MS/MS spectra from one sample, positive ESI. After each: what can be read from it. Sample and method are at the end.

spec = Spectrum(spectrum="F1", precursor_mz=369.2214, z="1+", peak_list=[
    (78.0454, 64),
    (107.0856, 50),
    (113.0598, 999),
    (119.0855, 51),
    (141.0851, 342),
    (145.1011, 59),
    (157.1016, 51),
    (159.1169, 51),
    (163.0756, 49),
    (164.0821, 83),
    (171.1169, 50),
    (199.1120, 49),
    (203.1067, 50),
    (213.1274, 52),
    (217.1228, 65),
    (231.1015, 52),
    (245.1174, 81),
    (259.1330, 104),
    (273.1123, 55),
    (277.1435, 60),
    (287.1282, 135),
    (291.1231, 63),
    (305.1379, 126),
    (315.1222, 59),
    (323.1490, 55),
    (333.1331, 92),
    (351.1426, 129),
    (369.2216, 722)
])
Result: Low-mass fragments fit 171.1169 C13H15+, 159.1169 C12H15+, 157.1016 C12H13+, 145.1011 C11H13+, 119.0855 C9H11+, 113.0598 C6H9O2+. No formula scored well. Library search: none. Eluted at 5.2 min.

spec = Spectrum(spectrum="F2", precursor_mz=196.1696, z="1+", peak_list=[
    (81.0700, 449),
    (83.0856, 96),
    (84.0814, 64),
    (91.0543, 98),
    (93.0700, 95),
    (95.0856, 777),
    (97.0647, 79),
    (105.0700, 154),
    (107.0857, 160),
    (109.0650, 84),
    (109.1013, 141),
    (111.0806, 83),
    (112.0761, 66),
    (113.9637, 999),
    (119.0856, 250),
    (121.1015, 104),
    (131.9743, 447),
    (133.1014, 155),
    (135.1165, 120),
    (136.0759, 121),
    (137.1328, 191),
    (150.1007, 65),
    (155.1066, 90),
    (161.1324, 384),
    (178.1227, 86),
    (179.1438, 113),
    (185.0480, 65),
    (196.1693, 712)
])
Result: The ion is C12H22NO+. Eluted at 8.0 min.
Peak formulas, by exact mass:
  m/z 81.0700 C6H9+
  m/z 83.0856 C6H11+
  m/z 84.0814 C5H10N+
  m/z 91.0543 C7H7+
  m/z 93.0700 C7H9+
  m/z 95.0856 C7H11+
  m/z 97.0647 C6H9O+
  m/z 105.0700 C8H9+
  m/z 107.0857 C8H11+
  m/z 109.0650 C7H9O+
  m/z 109.1013 C8H13+
  m/z 111.0806 C7H11O+
  m/z 112.0761 C6H10NO+
  m/z 119.0856 C9H11+
  m/z 121.1015 C9H13+
  m/z 133.1014 C10H13+
  m/z 135.1165 C10H15+
  m/z 137.1328 C10H17+
  m/z 161.1324 C12H17+
  m/z 179.1438 C12H19O+
  m/z 196.1693 C12H22NO+ (precursor)

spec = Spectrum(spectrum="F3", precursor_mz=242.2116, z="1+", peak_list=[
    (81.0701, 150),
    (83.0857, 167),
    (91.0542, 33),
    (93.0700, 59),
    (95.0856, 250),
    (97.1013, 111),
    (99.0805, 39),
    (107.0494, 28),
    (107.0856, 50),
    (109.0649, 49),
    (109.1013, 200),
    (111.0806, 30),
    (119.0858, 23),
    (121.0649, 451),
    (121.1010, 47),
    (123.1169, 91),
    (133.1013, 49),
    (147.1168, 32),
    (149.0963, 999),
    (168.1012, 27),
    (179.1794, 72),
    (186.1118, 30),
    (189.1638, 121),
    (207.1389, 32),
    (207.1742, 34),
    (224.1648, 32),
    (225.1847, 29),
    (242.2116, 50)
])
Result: The ion is C14H28NO2+. Eluted at 8.5 min.
Peak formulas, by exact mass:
  m/z 81.0701 C6H9+
  m/z 83.0857 C6H11+
  m/z 93.0700 C7H9+
  m/z 95.0856 C7H11+
  m/z 97.1013 C7H13+
  m/z 107.0856 C8H11+
  m/z 109.0649 C7H9O+
  m/z 109.1013 C8H13+
  m/z 121.0649 C8H9O+
  m/z 121.1010 C9H13+
  m/z 123.1169 C9H15+
  m/z 133.1013 C10H13+
  m/z 179.1794 C13H23+
  m/z 189.1638 C14H21+
  m/z 242.2116 C14H28NO2+ (precursor)

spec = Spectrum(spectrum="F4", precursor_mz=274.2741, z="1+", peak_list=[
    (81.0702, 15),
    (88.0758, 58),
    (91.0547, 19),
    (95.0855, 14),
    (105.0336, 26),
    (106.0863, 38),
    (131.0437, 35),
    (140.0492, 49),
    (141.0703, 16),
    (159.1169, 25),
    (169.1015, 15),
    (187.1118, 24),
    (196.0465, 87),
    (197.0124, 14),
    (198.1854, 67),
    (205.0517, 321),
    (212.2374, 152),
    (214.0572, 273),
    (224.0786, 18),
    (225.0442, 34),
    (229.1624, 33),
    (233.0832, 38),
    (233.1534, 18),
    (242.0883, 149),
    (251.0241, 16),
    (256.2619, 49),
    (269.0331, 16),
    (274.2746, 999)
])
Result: Ion formula probably C16H36NO2+. Eluted at 9.0 min.

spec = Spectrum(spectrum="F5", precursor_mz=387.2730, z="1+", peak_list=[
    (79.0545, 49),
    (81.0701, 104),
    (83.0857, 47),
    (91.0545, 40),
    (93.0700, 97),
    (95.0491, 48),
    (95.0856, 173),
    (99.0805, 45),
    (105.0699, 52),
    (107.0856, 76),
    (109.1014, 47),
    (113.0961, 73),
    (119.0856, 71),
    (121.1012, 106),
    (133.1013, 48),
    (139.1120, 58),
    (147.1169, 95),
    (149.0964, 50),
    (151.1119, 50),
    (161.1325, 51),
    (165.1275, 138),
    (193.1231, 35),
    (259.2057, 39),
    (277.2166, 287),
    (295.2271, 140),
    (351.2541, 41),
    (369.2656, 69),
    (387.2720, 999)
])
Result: Low-mass fragments fit 165.1275 C11H17O+, 161.1325 C12H17+, 151.1119 C10H15O+, 149.0964 C10H13O+, 147.1169 C11H15+, 139.1120 C9H15O+, 133.1013 C10H13+, 121.1012 C9H13+, 119.0856 C9H11+, 113.0961 C7H13O+, 109.1014 C8H13+, 107.0856 C8H11+, 105.0699 C8H9+, 99.0805 C6H11O+, 95.0856 C7H11+, 95.0491 C6H7O+, 93.0700 C7H9+, 91.0545 C7H7+, 83.0857 C6H11+, 81.0701 C6H9+, 79.0545 C6H7+. Candidate ion formulas, none certain: C19H40NaO6+ (95% of fragment height). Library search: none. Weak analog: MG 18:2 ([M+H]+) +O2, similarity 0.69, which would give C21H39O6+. Eluted at 9.7 min.

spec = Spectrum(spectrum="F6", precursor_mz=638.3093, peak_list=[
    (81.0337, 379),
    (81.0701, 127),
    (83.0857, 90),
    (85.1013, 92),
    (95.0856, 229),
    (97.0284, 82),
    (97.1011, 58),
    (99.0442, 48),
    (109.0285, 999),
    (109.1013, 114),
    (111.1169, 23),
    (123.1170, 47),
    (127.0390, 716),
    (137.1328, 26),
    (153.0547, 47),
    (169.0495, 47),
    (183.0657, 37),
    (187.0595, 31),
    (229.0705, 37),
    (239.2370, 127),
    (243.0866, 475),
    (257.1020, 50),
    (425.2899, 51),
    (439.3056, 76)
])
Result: Tentatively CC(C)(C)c1ccc(OP2(=O)OCC3(CO2)COP(=O)(Oc2ccc(C(C)(C)C)cc2C(C)(C)C)OC3)c(C(C)(C)C)c1 (C33H50O8P2, [M+H]+). What was isolated is the M+1 isotope of that ion. Eluted at 11.1 min.

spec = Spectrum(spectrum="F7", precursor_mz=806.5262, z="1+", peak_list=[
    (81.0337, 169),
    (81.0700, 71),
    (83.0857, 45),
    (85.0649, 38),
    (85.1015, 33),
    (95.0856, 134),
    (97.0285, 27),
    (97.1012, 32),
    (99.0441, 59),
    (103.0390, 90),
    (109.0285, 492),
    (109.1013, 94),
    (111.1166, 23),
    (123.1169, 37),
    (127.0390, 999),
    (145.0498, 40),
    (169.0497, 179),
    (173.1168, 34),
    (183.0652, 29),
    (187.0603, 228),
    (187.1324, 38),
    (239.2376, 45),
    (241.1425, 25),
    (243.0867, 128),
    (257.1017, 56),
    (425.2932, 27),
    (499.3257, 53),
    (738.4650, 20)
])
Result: Ion formula probably C41H76NO14+. This ion alone may not settle the call. Eluted at 11.7 min.
Peak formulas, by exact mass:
  m/z 81.0337 C5H5O+
  m/z 81.0700 C6H9+
  m/z 83.0857 C6H11+
  m/z 95.0856 C7H11+
  m/z 99.0441 C5H7O2+
  m/z 103.0390 C4H7O3+
  m/z 109.0285 C6H5O2+
  m/z 109.1013 C8H13+
  m/z 127.0390 C6H7O3+
  m/z 145.0498 C6H9O4+
  m/z 169.0497 C8H9O4+
  m/z 187.0603 C8H11O5+
  m/z 239.2376 C16H31O+
  m/z 243.0867 C11H15O6+
  m/z 257.1017 C12H17O6+
  m/z 499.3257 C27H47O8+

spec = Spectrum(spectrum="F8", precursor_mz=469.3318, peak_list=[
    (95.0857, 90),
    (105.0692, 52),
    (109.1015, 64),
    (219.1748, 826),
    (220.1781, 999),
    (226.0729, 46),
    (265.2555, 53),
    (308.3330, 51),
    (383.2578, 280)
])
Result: Ion formula probably C30H45O4+. Eluted at 11.8 min.
Peak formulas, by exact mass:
  m/z 95.0857 C7H11+
  m/z 105.0692 C8H9+
  m/z 109.1015 C8H13+
  m/z 219.1748 C15H23O+
  m/z 383.2578 C25H35O3+

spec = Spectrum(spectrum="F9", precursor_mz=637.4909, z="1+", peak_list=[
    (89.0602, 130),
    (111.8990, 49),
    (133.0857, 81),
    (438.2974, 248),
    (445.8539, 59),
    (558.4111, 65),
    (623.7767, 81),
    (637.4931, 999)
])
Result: Low-mass fragments fit 133.0857 C6H13O3+, 89.0602 C4H9O2+. Possible markers: 133.0857 (polyethylene glycol unit), 89.0602 (polyethylene glycol unit). No formula scored well. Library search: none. Eluted at 12.5 min.

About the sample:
Source given for the study: environmental samples
Mass spectrometer: Q Exactive
Preparation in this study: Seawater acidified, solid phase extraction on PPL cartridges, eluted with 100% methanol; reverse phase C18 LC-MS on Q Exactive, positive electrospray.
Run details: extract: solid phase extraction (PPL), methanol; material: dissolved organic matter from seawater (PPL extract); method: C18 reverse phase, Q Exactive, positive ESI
Study: Lab ETNP 2017 and 2018
Tags: DOM, marine metabolomes
MassIVE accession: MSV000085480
